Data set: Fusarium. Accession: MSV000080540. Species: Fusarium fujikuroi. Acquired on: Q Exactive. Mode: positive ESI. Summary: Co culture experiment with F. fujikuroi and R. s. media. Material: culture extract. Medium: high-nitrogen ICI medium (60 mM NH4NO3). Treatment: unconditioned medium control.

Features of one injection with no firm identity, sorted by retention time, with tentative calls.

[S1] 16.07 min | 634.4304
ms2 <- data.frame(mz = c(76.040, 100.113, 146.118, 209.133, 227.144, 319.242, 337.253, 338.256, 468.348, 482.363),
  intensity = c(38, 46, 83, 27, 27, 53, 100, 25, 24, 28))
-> Best ion formula, uncertain: C36H60NO8+.
Fragment ions: 76.040 = C2H6NO2+; 100.113 = C6H14N+; 146.118 = C7H16NO2+; 209.133 = C16H17+; 227.144 = C16H19O+; 319.242 = C24H31+; 337.253 = C24H33O+; 468.348 = C30H46NO3+ loss of C6H14O5; 482.363 = C31H48NO3+ loss of C5H12O5

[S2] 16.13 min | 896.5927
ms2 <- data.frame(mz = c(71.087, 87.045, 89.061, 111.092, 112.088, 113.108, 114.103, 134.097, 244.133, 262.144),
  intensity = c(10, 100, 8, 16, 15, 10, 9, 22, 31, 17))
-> Best ion formula, uncertain: C45H86NO16+. A better scan would help confirm this.
Fragment ions: 71.087 = C5H11+; 87.045 = C4H7O2+; 89.061 = C4H9O2+; 244.133 = C15H18NO2+; 262.144 = C15H20NO3+

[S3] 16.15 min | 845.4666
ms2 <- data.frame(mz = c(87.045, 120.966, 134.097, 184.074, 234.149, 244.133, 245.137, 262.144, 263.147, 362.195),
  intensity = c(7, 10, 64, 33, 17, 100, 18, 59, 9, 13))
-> Small ions: 134.097 C9H12N+, 87.045 C4H7O2+. No confident formula. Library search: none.

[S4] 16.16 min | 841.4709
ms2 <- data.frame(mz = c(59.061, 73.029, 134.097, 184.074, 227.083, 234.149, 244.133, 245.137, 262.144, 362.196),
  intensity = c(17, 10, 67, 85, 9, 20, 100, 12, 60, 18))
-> Small ions: 134.097 C9H12N+, 73.029 C3H5O2+, 59.061 C2H7N2+. No confident formula. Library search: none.

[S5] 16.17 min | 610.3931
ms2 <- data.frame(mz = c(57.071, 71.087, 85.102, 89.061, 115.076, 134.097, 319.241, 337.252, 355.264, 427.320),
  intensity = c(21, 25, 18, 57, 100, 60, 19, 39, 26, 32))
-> Small ions: 134.097 C9H12N+, 89.061 C4H9O2+, 85.102 C6H13+, 71.087 C5H11+, 57.071 C4H9+. No confident formula. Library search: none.

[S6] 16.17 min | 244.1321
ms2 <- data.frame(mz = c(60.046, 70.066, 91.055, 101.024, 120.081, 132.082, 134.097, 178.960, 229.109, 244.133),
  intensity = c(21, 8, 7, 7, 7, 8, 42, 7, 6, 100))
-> Likely formula C15H17NO2 ([M+H]+, ion C15H18NO2+).
Fragment ions: 60.046 = C2H6NO+ loss of C13H12O; 70.066 = C4H8N+ loss of C11H10O2; 91.055 = C7H7+ loss of C8H11NO2; 120.081 = C8H10N+ loss of C7H8O2; 132.082 = C9H10N+ loss of C6H8O2; 134.097 = C9H12N+ loss of C6H6O2; 229.109 = C14H15NO2+•; 244.133 = C15H18NO2+ precursor

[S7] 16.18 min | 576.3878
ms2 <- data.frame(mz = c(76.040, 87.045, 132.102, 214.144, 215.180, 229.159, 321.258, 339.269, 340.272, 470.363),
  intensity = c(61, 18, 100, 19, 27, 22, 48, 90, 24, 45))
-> Best ion formula, uncertain: C33H54NO7+. Another ion of the same compound would help confirm this.
Fragment ions: 76.040 = C2H6NO2+; 87.045 = C4H7O2+; 132.102 = C6H14NO2+; 214.144 = C11H20NO3+; 215.180 = C16H23+; 229.159 = C16H21O+; 321.258 = C24H33+; 339.269 = C24H35O+; 470.363 = C30H48NO3+ loss of C3H6O4

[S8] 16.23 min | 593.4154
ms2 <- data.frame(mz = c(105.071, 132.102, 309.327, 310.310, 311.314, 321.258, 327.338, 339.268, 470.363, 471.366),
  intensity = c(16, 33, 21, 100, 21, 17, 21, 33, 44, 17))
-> Likely formula C33H53NO7 ([M+NH4]+, ion C33H57N2O7+). Class: Steroids and steroid derivatives.
Fragment ions: 105.071 = C8H9+; 132.102 = C6H14NO2+; 309.327 = C20H41N2+; 310.310 = C20H40NO+; 321.258 = C24H33+; 327.338 = C20H43N2O+; 339.268 = C24H35O+; 470.363 = C30H48NO3+ loss of C3H9NO4

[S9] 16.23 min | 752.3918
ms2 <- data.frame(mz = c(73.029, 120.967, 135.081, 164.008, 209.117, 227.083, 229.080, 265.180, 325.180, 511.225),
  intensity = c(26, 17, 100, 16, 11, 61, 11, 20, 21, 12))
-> Small ions: 73.029 C3H5O2+. No confident formula. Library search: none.

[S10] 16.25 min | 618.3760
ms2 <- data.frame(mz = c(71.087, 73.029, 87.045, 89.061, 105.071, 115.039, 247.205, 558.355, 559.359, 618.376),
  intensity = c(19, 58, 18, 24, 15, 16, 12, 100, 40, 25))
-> Likely formula C36H53NO6 ([M+Na]+, ion C36H53NNaO6+). Class: Steroids and steroid derivatives. Another ion of the same compound would help confirm this.
Fragment ions: 71.087 = C5H11+; 73.029 = C3H5O2+; 87.045 = C4H7O2+; 105.071 = C8H9+; 115.039 = C5H7O3+; 247.205 = C15H28NaO+; 558.355 = C34H49NNaO4+ loss of C2H4O2; 618.376 = C36H53NNaO6+ precursor

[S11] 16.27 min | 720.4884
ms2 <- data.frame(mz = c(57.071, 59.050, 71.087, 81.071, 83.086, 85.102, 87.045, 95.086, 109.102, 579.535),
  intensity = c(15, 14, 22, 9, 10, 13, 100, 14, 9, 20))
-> Likely formula C37H66O12 ([M+NH4]+, ion C37H70NO12+).
Candidates for C37H66O12 [M+NH4]+, with the chance of each: 14% CCCCCCCCCc1ccc(OCCOCCOCCOCCOCCOCCOCCOCCOCCOCCOC(C)=O)cc1; 12% CCCCCCCCCc1ccc(OCCOCCOCCOCCOCCOCCOCCOCCOCCOCCC(=O)OC)cc1; 74% none of these
Fragment ions: 57.071 = C4H9+; 59.050 = C3H7O+; 71.087 = C5H11+; 81.071 = C6H9+; 83.086 = C6H11+; 85.102 = C6H13+; 87.045 = C4H7O2+; 95.086 = C7H11+; 109.102 = C8H13+

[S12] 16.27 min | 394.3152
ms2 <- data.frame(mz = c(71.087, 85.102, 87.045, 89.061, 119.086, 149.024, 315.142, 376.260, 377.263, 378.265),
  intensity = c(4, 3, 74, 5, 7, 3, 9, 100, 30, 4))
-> Likely formula C20H40O6 ([M+NH4]+, ion C20H44NO6+). Some main peaks are unassigned, so the spectrum may be mixed.

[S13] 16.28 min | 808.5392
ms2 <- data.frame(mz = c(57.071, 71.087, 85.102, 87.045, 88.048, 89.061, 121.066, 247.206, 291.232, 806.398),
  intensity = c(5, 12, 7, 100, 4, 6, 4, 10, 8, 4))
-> Likely CCCCCCCCCc1ccc(OCCOCCOCCOCCOCCOCCOCCOCCOCCOCCOCCOCCOC(C)=O)cc1 (C41H74O14, [M+NH4]+).
Candidates for C41H74O14 [M+NH4]+, with the chance of each: 74% CCCCCCCCCc1ccc(OCCOCCOCCOCCOCCOCCOCCOCCOCCOCCOCCOCCOC(C)=O)cc1; 26% none of these
Fragment ions: 57.071 = C4H9+ (piece *CCCC); 71.087 = C5H11+ (piece *CCCCC); 85.102 = C6H13+ (piece *CCCCCC); 87.045 = C4H7O2+ (piece *CCOC(C)=O); 89.061 = C4H9O2+ (piece *CCOC(C)=O); 247.206 = C17H27O+ (piece *CCOc1ccc(CCCCCCCCC)cc1); 291.232 = C19H31O2+ (piece *CCOCCOc1ccc(CCCCCCCCC)cc1)

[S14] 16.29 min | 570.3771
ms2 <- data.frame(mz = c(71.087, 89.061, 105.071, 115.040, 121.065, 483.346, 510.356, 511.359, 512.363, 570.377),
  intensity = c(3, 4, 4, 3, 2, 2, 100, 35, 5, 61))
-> Best ion formula, uncertain: C32H53NNaO6+.
Fragment ions: 510.356 = C30H49NNaO4+ loss of C2H4O2; 570.377 = C32H53NNaO6+ precursor

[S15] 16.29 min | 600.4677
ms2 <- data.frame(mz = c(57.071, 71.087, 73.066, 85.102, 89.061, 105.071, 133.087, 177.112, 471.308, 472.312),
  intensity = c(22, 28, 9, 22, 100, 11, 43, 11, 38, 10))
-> [M+NH4]+ of C30H62O10; probably Polidocanol, CCCCCCCCCCCCOCCOCCOCCOCCOCCOCCOCCOCCOCCO or a near isomer.
Candidates for C30H62O10 [M+NH4]+, with the chance of each: 70% Polidocanol, CCCCCCCCCCCCOCCOCCOCCOCCOCCOCCOCCOCCOCCO; 30% none of these
Fragment ions: 57.071 = C4H9+; 71.087 = C5H11+; 73.066 = C4H9O+; 85.102 = C6H13+; 89.061 = C4H9O2+; 105.071 = C8H9+; 133.087 = C6H13O3+; 177.112 = C8H17O4+

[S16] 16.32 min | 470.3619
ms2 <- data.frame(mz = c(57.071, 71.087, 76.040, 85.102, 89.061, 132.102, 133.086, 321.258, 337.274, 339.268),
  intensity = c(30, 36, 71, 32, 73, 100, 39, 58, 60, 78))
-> Likely formula C30H51NO5 ([M+H-2H2O]+, ion C30H48NO3+). Class: Steroids and steroid derivatives.
Fragment ions: 57.071 = C4H9+; 71.087 = C5H11+; 76.040 = C2H6NO2+; 85.102 = C6H13+; 132.102 = C6H14NO2+; 321.258 = C24H33+ loss of C6H15NO3; 337.274 = C21H37O3+ loss of C9H11N; 339.268 = C24H35O+ loss of C6H13NO2

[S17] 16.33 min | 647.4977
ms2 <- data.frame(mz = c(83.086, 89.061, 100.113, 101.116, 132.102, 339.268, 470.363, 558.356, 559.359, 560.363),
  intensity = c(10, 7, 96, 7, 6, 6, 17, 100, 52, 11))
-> Small ions: 100.113 C6H14N+, 89.061 C4H9O2+, 83.086 C6H11+. No confident formula. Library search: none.

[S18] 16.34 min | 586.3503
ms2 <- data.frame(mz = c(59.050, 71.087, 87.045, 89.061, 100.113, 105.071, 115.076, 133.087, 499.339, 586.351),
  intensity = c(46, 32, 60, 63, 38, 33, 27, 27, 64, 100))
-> Likely formula C32H53NO6 ([M+K]+, ion C32H53KNO6+). Another ion of the same compound would help confirm this.
Fragment ions: 59.050 = C3H7O+; 71.087 = C5H11+; 87.045 = C4H7O2+; 100.113 = C6H14N+; 105.071 = C8H9+; 115.076 = C6H11O2+; 586.351 = C32H53KNO6+ precursor

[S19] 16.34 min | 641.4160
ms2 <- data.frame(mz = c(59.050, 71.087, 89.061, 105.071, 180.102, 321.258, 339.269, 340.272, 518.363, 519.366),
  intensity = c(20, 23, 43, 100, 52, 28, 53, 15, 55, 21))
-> Small ions: 105.071 C8H9+, 89.061 C4H9O2+, 71.087 C5H11+. No confident formula. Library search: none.

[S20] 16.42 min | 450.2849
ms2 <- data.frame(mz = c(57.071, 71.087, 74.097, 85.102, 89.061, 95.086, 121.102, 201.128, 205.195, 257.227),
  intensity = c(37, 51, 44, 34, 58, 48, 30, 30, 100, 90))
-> Best ion formula, uncertain: C25H40NO6+.
Fragment ions: 57.071 = C4H9+; 71.087 = C5H11+; 85.102 = C6H13+; 95.086 = C7H11+; 121.102 = C9H13+; 201.128 = C14H17O+; 205.195 = C15H25+; 257.227 = C19H29+ loss of C6H11NO6

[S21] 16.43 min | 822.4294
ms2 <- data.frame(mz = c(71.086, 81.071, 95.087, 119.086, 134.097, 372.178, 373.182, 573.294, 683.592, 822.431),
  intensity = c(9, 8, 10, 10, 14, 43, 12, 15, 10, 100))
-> Small ions: 134.097 C9H12N+, 119.086 C9H11+, 95.087 C7H11+, 81.071 C6H9+, 71.086 C5H11+. No confident formula. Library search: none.

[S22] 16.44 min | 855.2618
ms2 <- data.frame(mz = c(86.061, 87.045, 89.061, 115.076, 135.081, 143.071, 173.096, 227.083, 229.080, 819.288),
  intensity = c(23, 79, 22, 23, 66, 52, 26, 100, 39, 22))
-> Mass differences fit HCl to 819.288. Small ions: 115.076 C6H11O2+, 89.061 C4H9O2+, 87.045 C4H7O2+, 86.061 C4H8NO+. No confident formula. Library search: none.

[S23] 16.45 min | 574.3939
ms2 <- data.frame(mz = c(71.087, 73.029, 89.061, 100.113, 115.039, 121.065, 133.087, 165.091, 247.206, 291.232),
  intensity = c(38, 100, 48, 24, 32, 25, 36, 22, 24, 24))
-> Best ion formula, uncertain: C30H56NO9+.
Fragment ions: 71.087 = C5H11+; 73.029 = C3H5O2+; 89.061 = C4H9O2+; 115.039 = C5H7O3+; 121.065 = C8H9O+; 133.087 = C6H13O3+; 165.091 = C10H13O2+; 247.206 = C17H27O+; 291.232 = C19H31O2+

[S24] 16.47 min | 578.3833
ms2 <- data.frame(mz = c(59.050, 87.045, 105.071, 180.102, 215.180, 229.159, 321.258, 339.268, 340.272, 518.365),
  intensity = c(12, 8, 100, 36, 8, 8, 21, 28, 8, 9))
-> Best ion formula, uncertain: C36H52NO5+. Another ion of the same compound would help confirm this.
Fragment ions: 59.050 = C3H7O+; 87.045 = C4H7O2+; 105.071 = C8H9+; 180.102 = C10H14NO2+; 215.180 = C16H23+; 229.159 = C16H21O+; 321.258 = C24H33+; 339.268 = C24H35O+; 518.365 = C34H48NO3+ loss of C2H4O2

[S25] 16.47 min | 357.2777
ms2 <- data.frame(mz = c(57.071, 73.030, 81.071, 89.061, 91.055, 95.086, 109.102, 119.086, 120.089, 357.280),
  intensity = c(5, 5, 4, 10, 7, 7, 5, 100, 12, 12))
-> Best ion formula, uncertain: C24H37O2+.
Fragment ions: 57.071 = C4H9+; 73.030 = C3H5O2+; 81.071 = C6H9+; 91.055 = C7H7+; 95.086 = C7H11+; 109.102 = C8H13+; 119.086 = C9H11+; 357.280 = C24H37O2+ precursor

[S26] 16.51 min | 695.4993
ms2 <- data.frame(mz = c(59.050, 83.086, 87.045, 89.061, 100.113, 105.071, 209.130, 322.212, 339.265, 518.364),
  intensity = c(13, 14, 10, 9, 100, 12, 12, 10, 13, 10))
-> Small ions: 105.071 C8H9+, 100.113 C6H14N+, 89.061 C4H9O2+, 87.045 C4H7O2+, 83.086 C6H11+, 59.050 C3H7O+. Tentative formulas, best first: C42H67N2O6+ (89% of fragment height). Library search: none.

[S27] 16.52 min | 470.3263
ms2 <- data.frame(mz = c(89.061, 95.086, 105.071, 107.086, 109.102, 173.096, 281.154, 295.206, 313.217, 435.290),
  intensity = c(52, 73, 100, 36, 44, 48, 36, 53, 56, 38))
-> Best ion formula, uncertain: C29H44NO4+.
Fragment ions: 95.086 = C7H11+; 105.071 = C8H9+; 107.086 = C8H11+; 109.102 = C8H13+; 173.096 = C12H13O+; 281.154 = C19H21O2+ loss of C10H23NO2; 295.206 = C21H27O+ loss of C8H17NO3; 313.217 = C21H29O2+ loss of C8H15NO2; 435.290 = C29H39O3+ loss of H2O + NH3

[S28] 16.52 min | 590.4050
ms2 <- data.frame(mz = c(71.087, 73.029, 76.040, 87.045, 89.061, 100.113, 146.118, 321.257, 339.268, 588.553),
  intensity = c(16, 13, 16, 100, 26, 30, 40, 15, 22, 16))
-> Likely formula C34H55NO7 ([M+H]+, ion C34H56NO7+).
Fragment ions: 71.087 = C5H11+; 73.029 = C3H5O2+; 76.040 = C2H6NO2+; 87.045 = C4H7O2+; 100.113 = C6H14N+; 146.118 = C7H16NO2+; 339.268 = C24H35O+

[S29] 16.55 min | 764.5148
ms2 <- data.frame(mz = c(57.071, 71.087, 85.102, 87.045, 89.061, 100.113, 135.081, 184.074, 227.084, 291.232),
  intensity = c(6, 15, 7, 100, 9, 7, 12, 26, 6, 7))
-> Best ion formula, uncertain: C39H74NO13+.
Candidates for C39H70O13 [M+NH4]+, with the chance of each: 47% CCCCCCCCCc1ccc(OCCOCCOCCOCCOCCOCCOCCOCCOCCOCCOCCOC(C)=O)cc1; 53% none of these
Fragment ions: 57.071 = C4H9+; 71.087 = C5H11+; 85.102 = C6H13+; 87.045 = C4H7O2+; 89.061 = C4H9O2+; 135.081 = C9H11O+; 184.074 = C9H12O4+•; 291.232 = C19H31O2+

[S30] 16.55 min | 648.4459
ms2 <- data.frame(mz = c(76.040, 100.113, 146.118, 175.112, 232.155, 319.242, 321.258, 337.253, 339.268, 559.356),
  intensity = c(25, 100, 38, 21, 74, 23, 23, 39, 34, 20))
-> Best ion formula, uncertain: C37H62NO8+.
Fragment ions: 76.040 = C2H6NO2+; 100.113 = C6H14N+; 146.118 = C7H16NO2+; 175.112 = C12H15O+; 232.155 = C11H22NO4+; 319.242 = C24H31+; 321.258 = C24H33+; 337.253 = C24H33O+; 339.268 = C24H35O+

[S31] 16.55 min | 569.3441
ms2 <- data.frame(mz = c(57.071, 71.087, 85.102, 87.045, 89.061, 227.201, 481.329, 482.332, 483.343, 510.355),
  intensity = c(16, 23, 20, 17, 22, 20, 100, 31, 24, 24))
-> Small ions: 89.061 C4H9O2+, 87.045 C4H7O2+, 85.102 C6H13+, 71.087 C5H11+, 57.071 C4H9+. Tentative formulas, best first: C29H49N2O9+ (91% of fragment height). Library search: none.

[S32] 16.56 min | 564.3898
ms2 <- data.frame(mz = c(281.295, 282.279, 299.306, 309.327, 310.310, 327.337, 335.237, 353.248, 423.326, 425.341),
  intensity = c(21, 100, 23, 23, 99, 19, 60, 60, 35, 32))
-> No confident formula. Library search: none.

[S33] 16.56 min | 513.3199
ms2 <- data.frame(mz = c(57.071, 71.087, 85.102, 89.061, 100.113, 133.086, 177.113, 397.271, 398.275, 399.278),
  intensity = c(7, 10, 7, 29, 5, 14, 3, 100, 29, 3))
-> Small ions: 89.061 C4H9O2+, 85.102 C6H13+, 71.087 C5H11+, 57.071 C4H9+. No confident formula. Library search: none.

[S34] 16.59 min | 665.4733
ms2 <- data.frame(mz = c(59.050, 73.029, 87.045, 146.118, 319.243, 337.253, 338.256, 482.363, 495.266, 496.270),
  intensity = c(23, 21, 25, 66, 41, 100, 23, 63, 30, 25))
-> Best ion formula, uncertain: C37H65N2O8+. Another ion of the same compound would help confirm this.
Fragment ions: 59.050 = C3H7O+; 73.029 = C3H5O2+; 87.045 = C4H7O2+; 146.118 = C7H16NO2+; 319.243 = C24H31+; 337.253 = C24H33O+; 482.363 = C28H50O6+•
